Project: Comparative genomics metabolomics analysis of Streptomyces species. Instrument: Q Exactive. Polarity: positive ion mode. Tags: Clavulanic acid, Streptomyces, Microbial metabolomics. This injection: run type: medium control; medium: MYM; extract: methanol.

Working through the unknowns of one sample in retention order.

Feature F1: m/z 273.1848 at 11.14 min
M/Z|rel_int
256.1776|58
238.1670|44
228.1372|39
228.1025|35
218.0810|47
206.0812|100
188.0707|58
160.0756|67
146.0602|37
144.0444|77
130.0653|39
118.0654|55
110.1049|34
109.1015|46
Ion formula C18H25O2+; adduct and structure open. A better scan would help confirm this. Much of the strong signal is not assigned to this ion.

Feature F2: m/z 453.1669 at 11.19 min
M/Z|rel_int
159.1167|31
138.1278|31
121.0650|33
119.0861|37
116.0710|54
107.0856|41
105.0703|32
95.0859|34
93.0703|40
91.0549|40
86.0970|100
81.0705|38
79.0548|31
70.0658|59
Low-mass fragments fit 159.1167 C12H15+, 138.1278 C9H16N+, 121.0650 C8H9O+, 119.0861 C9H11+, 116.0710 C5H10NO2+, 107.0856 C8H11+, 105.0703 C8H9+, 95.0859 C7H11+, 93.0703 C7H9+, 91.0549 C7H7+, 86.0970 C5H12N+, 81.0705 C6H9+, 79.0548 C6H7+. Often a marker: 91.0549 (benzyl or tropylium), 86.0970 (leucine or isoleucine immonium); isomers are possible.

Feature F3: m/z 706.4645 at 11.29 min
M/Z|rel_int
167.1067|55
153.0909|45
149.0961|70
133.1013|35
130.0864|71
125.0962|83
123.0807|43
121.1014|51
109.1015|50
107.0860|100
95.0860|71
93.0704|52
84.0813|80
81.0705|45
Ranked ion formulas (unconfirmed): C36H69NO10P+, score 0.59; C38H64N3O9+, score 0.08. Under C36H69NO10P+: fragments: 167.1067 C10H15O2+, 153.0909 C9H13O2+, 149.0961 C10H13O+, 133.1013 C10H13+, 130.0864 C6H12NO2+, 125.0962 C8H13O+, 123.0807 C8H11O+, 121.1014 C9H13+, 109.1015 C8H13+, 107.0860 C8H11+, 95.0860 C7H11+, 93.0704 C7H9+, 84.0813 C5H10N+, 81.0705 C6H9+.

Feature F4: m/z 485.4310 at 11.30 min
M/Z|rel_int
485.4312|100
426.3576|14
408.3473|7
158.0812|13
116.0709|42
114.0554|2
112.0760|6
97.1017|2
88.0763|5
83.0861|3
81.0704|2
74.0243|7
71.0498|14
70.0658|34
Precursor loses C3H9N to 426.3576. Low-mass fragments fit 158.0812 C7H12NO3+, 116.0709 C5H10NO2+, 112.0760 C6H10NO+, 88.0763 C4H10NO+, 83.0861 C6H11+, 81.0704 C6H9+.

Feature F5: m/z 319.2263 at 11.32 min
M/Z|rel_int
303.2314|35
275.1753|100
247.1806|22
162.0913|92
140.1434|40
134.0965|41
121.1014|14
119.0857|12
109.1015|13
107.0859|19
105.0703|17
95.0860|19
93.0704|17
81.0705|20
C20H31O3+; most likely C20H30O3 as [M+H]+. No structure assigned. Much of the strong signal is not assigned to this ion.

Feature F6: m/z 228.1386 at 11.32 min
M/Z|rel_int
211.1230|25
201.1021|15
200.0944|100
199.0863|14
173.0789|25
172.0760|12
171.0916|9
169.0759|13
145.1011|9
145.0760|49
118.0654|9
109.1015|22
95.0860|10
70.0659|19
Precursor loses C4H8 to 172.0760. Low-mass fragments fit 171.0916 C11H11N2+, 145.1011 C11H13+, 118.0654 C8H8N+, 109.1015 C8H13+, 95.0860 C7H11+.

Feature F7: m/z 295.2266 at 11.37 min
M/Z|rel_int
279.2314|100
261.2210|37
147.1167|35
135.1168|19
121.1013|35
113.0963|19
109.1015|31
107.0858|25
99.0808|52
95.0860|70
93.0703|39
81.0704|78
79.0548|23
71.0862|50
Ion formula C18H31O3+; adduct and structure open. Confidence 1.00.
Annotated peaks: 71.0862 C5H11+; 79.0548 C6H7+; 81.0704 C6H9+; 93.0703 C7H9+; 95.0860 C7H11+; 99.0808 C6H11O+; 107.0858 C8H11+; 109.1015 C8H13+; 113.0963 C7H13O+; 121.1013 C9H13+; 135.1168 C10H15+; 147.1167 C11H15+

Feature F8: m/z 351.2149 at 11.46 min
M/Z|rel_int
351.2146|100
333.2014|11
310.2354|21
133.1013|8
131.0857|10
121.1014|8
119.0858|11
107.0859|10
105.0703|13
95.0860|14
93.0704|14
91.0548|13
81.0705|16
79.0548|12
Tentative composition C18H32NaO5+. A better scan would help confirm this. Confidence 0.62.
Annotated peaks: 79.0548 C6H7+; 81.0705 C6H9+; 91.0548 C7H7+; 93.0704 C7H9+; 95.0860 C7H11+; 105.0703 C8H9+; 107.0859 C8H11+; 119.0858 C9H11+; 121.1014 C9H13+; 131.0857 C10H11+; 133.1013 C10H13+; 351.2146 C18H32NaO5+ precursor

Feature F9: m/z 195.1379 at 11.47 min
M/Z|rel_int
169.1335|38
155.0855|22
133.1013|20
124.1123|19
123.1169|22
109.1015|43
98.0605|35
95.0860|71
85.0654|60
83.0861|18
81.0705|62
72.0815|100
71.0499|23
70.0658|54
Low-mass fragments fit 133.1013 C10H13+, 124.1123 C8H14N+, 123.1169 C9H15+, 109.1015 C8H13+, 95.0860 C7H11+, 85.0654 C5H9O+, 83.0861 C6H11+, 81.0705 C6H9+.

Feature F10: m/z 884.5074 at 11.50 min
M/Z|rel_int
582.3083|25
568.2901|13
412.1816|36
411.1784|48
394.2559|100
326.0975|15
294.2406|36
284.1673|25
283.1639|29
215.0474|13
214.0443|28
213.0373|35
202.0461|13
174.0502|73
Unknown.

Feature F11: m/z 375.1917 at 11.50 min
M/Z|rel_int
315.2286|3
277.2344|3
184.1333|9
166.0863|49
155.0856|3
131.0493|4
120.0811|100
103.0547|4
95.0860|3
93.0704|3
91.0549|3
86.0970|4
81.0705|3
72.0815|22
Ranked ion formulas (unconfirmed): C20H27N2O5+, score 0.44. Low-mass fragments fit 120.0811 C8H10N+. Often a marker: 120.0811 (phenylalanine immonium); isomers are possible.

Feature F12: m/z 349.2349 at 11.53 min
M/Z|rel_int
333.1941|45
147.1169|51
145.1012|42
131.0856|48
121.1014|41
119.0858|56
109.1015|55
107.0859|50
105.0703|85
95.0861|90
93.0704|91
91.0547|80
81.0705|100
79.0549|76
Ranked ion formulas (unconfirmed): C19H34NaO4+, score 0.11. Low-mass fragments fit 147.1169 C11H15+, 145.1012 C11H13+, 131.0856 C10H11+, 121.1014 C9H13+, 119.0858 C9H11+, 109.1015 C8H13+, 107.0859 C8H11+, 105.0703 C8H9+, 95.0861 C7H11+, 93.0704 C7H9+, 91.0547 C7H7+, 81.0705 C6H9+. Often a marker: 91.0547 (benzyl or tropylium); isomers are possible.

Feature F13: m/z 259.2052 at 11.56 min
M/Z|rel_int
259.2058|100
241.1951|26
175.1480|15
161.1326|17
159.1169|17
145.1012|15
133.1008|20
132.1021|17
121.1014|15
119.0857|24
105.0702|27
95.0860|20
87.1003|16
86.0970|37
Precursor loses H2O to 241.1951. Low-mass fragments fit 161.1326 C12H17+, 159.1169 C12H15+, 145.1012 C11H13+, 121.1014 C9H13+, 119.0857 C9H11+, 105.0702 C8H9+, 95.0860 C7H11+.

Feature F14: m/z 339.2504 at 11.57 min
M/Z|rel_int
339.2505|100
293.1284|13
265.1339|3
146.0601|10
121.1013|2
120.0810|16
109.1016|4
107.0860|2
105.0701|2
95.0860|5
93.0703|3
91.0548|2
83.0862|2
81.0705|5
Low-mass fragments fit 121.1013 C9H13+, 120.0810 C8H10N+, 109.1016 C8H13+, 107.0860 C8H11+, 105.0701 C8H9+, 95.0860 C7H11+, 93.0703 C7H9+, 91.0548 C7H7+, 83.0862 C6H11+, 81.0705 C6H9+. Often a marker: 120.0810 (phenylalanine immonium); isomers are possible.

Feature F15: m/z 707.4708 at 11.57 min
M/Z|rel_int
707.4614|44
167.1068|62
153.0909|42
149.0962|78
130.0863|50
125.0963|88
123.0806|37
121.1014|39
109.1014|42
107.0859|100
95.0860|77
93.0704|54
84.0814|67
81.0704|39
Low-mass fragments fit 149.0962 C10H13O+, 130.0863 C6H12NO2+, 125.0963 C8H13O+, 123.0806 C8H11O+, 121.1014 C9H13+, 109.1014 C8H13+, 107.0859 C8H11+, 95.0860 C7H11+, 93.0704 C7H9+, 84.0814 C5H10N+, 81.0704 C6H9+. Often a marker: 84.0814 (lysine or pipecolate immonium); isomers are possible.

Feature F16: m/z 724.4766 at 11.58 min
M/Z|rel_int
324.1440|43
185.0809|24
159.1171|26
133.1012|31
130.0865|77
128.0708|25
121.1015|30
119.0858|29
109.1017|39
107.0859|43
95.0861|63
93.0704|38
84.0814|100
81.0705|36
Ranked ion formulas (unconfirmed): C36H71NO11P+, score 0.26. Low-mass fragments fit 159.1171 C12H15+, 133.1012 C10H13+, 130.0865 C6H12NO2+, 128.0708 C6H10NO2+, 121.1015 C9H13+, 119.0858 C9H11+, 109.1017 C8H13+, 107.0859 C8H11+, 95.0861 C7H11+, 93.0704 C7H9+, 84.0814 C5H10N+, 81.0705 C6H9+. Often a marker: 84.0814 (lysine or pipecolate immonium); isomers are possible.

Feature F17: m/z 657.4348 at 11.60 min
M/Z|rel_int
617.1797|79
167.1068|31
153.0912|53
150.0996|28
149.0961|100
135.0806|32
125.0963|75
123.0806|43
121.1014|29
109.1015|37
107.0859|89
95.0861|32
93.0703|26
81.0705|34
[M+H]+ of C39H60O8; a weak lead is C=CC=CCCC1OC2CCC3(C)OC4C(O)CC5(C)OC(CCC=C(C)C(C)=CC=O)C(C)CC5OC4CC3OC2CCC1(C)O or something close to it. Confidence 0.51.
Structure candidates for C39H60O8 [M+H]+, most likely first: C=CC=CCCC1OC2CCC3(C)OC4C(O)CC5(C)OC(CCC=C(C)C(C)=CC=O)C(C)CC5OC4CC3OC2CCC1(C)O 0.17; C=CC=CCCC1CC(C)(O)CC2OC3CC4OC5CC(C)C(CCC=C(C)C(C)=CC=O)OC5(C)CC(O)C4OC3(C)CCC2O1 0.10; not listed 0.73
Annotated peaks: 81.0705 C6H9+; 93.0703 C7H9+; 95.0861 C7H11+; 107.0859 C8H11+; 109.1015 C8H13+; 121.1014 C9H13+; 123.0806 C8H11O+; 125.0963 C8H13O+; 135.0806 C9H11O+; 149.0961 C10H13O+; 153.0912 C9H13O2+; 167.1068 C10H15O2+

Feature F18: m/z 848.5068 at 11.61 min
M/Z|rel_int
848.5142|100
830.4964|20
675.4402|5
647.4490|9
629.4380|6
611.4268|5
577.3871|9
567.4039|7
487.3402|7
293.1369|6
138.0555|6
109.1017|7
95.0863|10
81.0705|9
Precursor loses H2O to 830.4964. Low-mass fragments fit 138.0555 C7H8NO2+, 109.1017 C8H13+, 81.0705 C6H9+.

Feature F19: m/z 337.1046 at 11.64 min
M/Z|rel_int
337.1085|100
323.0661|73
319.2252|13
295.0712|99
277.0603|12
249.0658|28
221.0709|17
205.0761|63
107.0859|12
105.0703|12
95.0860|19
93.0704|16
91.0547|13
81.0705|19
Low-mass fragments fit 107.0859 C8H11+, 105.0703 C8H9+, 95.0860 C7H11+, 93.0704 C7H9+, 91.0547 C7H7+, 81.0705 C6H9+.

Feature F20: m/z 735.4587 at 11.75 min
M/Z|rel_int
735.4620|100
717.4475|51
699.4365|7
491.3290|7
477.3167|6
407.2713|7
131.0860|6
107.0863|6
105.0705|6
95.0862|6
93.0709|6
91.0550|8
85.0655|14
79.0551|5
Low-mass fragments fit 131.0860 C10H11+, 105.0705 C8H9+, 85.0655 C5H9O+.

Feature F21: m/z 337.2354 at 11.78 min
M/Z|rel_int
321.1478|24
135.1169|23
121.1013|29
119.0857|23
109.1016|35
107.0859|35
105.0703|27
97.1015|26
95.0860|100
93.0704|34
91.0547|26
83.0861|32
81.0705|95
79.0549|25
Low-mass fragments fit 135.1169 C10H15+, 121.1013 C9H13+, 119.0857 C9H11+, 109.1016 C8H13+, 107.0859 C8H11+, 105.0703 C8H9+, 97.1015 C7H13+, 95.0860 C7H11+, 93.0704 C7H9+, 91.0547 C7H7+, 83.0861 C6H11+, 81.0705 C6H9+. Often a marker: 91.0547 (benzyl or tropylium); isomers are possible.

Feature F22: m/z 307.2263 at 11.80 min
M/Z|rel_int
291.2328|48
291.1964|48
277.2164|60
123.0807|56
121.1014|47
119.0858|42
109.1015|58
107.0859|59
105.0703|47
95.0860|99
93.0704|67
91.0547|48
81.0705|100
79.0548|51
A weak lead: MG 16:3, C19H32O4, [M+H-H2O]+. Confidence 0.56.
Annotated peaks: 79.0548 C6H7+; 81.0705 C6H9+; 91.0547 C7H7+; 93.0704 C7H9+; 95.0860 C7H11+; 105.0703 C8H9+; 107.0859 C8H11+; 109.1015 C8H13+; 119.0858 C9H11+; 121.1014 C9H13+; 123.0807 C8H11O+; 277.2164 C18H29O2+; 291.1964 C18H27O3+

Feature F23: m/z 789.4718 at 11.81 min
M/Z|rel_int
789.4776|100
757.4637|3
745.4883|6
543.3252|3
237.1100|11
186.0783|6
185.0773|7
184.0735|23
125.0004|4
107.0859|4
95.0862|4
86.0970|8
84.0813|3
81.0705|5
Low-mass fragments fit 107.0859 C8H11+, 95.0862 C7H11+, 86.0970 C5H12N+, 84.0813 C5H10N+, 81.0705 C6H9+.

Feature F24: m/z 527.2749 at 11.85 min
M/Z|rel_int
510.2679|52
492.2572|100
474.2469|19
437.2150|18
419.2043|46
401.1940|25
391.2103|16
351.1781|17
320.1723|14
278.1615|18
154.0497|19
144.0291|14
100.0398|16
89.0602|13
Tentative composition C29H39N2O7+.

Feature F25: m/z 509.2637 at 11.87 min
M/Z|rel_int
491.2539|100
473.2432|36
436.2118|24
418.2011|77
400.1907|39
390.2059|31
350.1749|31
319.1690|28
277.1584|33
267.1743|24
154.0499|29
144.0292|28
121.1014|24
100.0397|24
C29H37N2O6+; most likely C29H36N2O6 as [M+H]+. No structure assigned. Confidence 0.86.
Annotated peaks: 100.0397 C4H6NO2+; 121.1014 C9H13+; 144.0292 C5H6NO4+; 154.0499 C7H8NO3+; 267.1743 C19H23O+; 277.1584 C20H21O+; 319.1690 C22H23O2+; 350.1749 C22H24NO3+; 390.2059 C25H28NO3+; 400.1907 C26H26NO3+; 418.2011 C26H28NO4+; 436.2118 C26H30NO5+; 473.2432 C29H33N2O4+; 491.2539 C29H35N2O5+

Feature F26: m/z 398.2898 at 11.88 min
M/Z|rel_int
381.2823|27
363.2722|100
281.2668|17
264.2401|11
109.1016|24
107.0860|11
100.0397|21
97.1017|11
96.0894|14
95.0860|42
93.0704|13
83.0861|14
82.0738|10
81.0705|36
Tentative composition C22H40NO5+. A better scan would help confirm this.

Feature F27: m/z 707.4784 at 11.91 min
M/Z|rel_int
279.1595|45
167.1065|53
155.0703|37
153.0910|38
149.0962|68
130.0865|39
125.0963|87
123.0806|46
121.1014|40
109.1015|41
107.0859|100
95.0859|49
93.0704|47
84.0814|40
Ranked ion formulas (unconfirmed): C46H63N2O4+, score 0.31. Low-mass fragments fit 155.0703 C8H11O3+, 149.0962 C10H13O+, 130.0865 C6H12NO2+, 125.0963 C8H13O+, 123.0806 C8H11O+, 121.1014 C9H13+, 109.1015 C8H13+, 107.0859 C8H11+, 95.0859 C7H11+, 93.0704 C7H9+, 84.0814 C5H10N+. Often a marker: 84.0814 (lysine or pipecolate immonium); isomers are possible.

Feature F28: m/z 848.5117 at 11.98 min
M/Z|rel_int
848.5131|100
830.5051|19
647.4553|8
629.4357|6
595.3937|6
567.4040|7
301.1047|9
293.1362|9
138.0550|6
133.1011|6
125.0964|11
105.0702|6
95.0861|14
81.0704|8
Low-mass fragments fit 138.0550 C7H8NO2+, 133.1011 C10H13+, 125.0964 C8H13O+, 105.0702 C8H9+, 95.0861 C7H11+, 81.0704 C6H9+.

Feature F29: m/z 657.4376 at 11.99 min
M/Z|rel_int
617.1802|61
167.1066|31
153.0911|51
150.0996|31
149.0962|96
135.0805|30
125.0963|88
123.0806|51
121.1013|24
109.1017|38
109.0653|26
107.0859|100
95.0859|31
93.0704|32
[M+H]+ of C39H60O8; a weak lead is C=CC=CCCC1OC2CCC3(C)OC4C(O)CC5(C)OC(CCC=C(C)C(C)=CC=O)C(C)CC5OC4CC3OC2CCC1(C)O or something close to it. Confidence 0.51.
Structure candidates for C39H60O8 [M+H]+, most likely first: C=CC=CCCC1OC2CCC3(C)OC4C(O)CC5(C)OC(CCC=C(C)C(C)=CC=O)C(C)CC5OC4CC3OC2CCC1(C)O 0.17; C=CC=CCCC1CC(C)(O)CC2OC3CC4OC5CC(C)C(CCC=C(C)C(C)=CC=O)OC5(C)CC(O)C4OC3(C)CCC2O1 0.10; not listed 0.73
Annotated peaks: 93.0704 C7H9+; 95.0859 C7H11+; 107.0859 C8H11+; 109.0653 C7H9O+; 109.1017 C8H13+; 121.1013 C9H13+; 123.0806 C8H11O+; 125.0963 C8H13O+; 135.0805 C9H11O+; 149.0962 C10H13O+; 153.0911 C9H13O2+; 167.1066 C10H15O2+
